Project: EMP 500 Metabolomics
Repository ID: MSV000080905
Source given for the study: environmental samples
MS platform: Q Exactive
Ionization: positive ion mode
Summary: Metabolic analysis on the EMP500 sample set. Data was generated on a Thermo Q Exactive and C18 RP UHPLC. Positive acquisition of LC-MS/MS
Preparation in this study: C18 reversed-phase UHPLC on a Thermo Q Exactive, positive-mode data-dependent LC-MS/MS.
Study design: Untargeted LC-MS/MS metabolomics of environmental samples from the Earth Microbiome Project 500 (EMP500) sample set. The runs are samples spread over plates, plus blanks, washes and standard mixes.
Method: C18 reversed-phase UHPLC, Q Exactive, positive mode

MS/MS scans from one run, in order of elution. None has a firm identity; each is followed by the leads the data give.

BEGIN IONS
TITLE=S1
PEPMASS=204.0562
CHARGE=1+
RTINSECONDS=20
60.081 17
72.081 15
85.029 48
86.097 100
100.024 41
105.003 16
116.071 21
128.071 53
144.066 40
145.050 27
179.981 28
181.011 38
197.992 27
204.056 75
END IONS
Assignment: Small ions: 144.066 C6H10NO3+.

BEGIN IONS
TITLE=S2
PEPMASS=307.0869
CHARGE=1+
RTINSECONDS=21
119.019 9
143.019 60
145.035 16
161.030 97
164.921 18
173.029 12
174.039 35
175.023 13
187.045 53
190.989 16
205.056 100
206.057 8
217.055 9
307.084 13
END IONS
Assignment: Neutral losses: C6H10O4 to 161.030, C6H10O5 to 145.035.

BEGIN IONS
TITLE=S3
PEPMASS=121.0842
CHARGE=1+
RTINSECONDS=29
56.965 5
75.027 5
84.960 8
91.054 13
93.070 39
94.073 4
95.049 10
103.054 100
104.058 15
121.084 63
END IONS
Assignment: Composition C8H10N+; not identified further. The selected precursor is its M+1 isotope peak.

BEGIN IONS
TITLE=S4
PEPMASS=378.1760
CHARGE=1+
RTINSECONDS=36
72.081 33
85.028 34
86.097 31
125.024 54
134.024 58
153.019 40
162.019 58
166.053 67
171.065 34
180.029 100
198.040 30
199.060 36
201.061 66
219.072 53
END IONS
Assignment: Small ions: 86.097 C5H12N+, 85.028 C4H5O2+, 72.081 C4H10N+.

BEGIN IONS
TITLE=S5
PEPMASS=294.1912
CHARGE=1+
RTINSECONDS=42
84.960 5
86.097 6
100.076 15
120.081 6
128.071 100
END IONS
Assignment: Small ions: 86.097 C5H12N+. Tentative formulas, best first: C13H28NO6+ 0.75.

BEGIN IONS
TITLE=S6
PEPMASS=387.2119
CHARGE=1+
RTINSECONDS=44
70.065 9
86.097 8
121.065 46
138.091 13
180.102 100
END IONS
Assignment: Small ions: 86.097 C5H12N+, 70.065 C4H8N+. Tentative formulas, best first: C18H31N2O7+ 0.42.

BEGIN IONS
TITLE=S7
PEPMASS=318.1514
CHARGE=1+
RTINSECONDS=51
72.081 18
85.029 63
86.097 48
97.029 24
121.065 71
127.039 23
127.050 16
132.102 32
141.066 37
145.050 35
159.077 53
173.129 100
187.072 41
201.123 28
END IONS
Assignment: Small ions: 86.097 C5H12N+, 85.029 C4H5O2+, 72.081 C4H10N+.

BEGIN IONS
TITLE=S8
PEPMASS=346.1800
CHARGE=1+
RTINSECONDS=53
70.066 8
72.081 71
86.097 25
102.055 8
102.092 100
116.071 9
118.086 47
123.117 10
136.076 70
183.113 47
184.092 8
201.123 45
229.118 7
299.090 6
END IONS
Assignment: Tentative composition C15H28N3O4S+.
Peaks:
- 70.066 C4H8N+
- 72.081 C4H10N+
- 86.097 C5H12N+
- 102.055 C4H8NO2+
- 102.092 C5H12NO+
- 116.071 C5H10NO2+
- 118.086 C5H12NO2+
- 123.117 C9H15+
- 136.076 C8H10NO+
- 183.113 C9H15N2O2+
- 201.123 C9H17N2O3+
- 229.118 C10H17N2O4+

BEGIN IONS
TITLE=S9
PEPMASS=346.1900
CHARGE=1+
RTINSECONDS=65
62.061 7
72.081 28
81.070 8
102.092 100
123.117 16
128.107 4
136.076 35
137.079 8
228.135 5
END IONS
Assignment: Small ions: 123.117 C9H15+, 81.070 C6H9+, 72.081 C4H10N+, 62.061 C2H8NO+.

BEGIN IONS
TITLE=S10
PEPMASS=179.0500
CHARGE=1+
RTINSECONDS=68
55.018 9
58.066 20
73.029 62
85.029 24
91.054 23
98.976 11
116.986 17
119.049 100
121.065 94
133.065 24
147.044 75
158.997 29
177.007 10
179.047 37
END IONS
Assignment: Small ions: 85.029 C4H5O2+, 73.029 C3H5O2+, 58.066 C3H8N+, 55.018 C3H3O+.

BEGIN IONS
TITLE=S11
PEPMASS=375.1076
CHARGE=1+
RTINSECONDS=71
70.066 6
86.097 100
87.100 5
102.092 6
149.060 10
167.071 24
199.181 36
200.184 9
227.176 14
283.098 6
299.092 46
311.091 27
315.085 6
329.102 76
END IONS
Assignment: Neutral losses: CH2O2 to 329.102, CH2O2 + H2O to 311.091. Small ions: 86.097 C5H12N+, 70.066 C4H8N+.

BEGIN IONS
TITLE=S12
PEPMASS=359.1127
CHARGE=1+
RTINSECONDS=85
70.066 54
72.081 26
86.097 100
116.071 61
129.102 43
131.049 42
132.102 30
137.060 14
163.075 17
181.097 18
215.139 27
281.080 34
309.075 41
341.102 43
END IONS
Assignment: Neutral losses: H2O to 341.102. Small ions: 116.071 C5H10NO2+, 86.097 C5H12N+, 72.081 C4H10N+, 70.066 C4H8N+.

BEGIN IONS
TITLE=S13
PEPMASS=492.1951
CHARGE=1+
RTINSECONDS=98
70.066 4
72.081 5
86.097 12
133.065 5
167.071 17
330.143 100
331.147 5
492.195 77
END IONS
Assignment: Neutral losses: C6H10O5 to 330.143. Small ions: 86.097 C5H12N+.

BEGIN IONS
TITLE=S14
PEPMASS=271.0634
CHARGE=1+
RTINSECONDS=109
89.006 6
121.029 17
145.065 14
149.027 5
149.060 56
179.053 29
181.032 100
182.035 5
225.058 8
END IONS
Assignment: Tentative formulas, best first: C12H15O5S+ 0.86. The first would be C12H14O5S as [M+H]+. Assuming C12H15O5S+: peaks explained: 225.058 C11H13O3S+, 181.032 C9H9O2S+, 179.053 C10H11OS+, 149.060 C9H9O2+, 149.027 C5H9O3S+, 145.065 C10H9O+, 121.029 C7H5O2+, 89.006 C3H5OS+.

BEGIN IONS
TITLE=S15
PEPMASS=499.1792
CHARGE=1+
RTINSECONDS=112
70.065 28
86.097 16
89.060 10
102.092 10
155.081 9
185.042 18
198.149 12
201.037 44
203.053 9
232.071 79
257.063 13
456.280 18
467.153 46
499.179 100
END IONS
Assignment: Neutral losses: CH4O to 467.153. Small ions: 89.060 C4H9O2+, 86.097 C5H12N+, 70.065 C4H8N+.
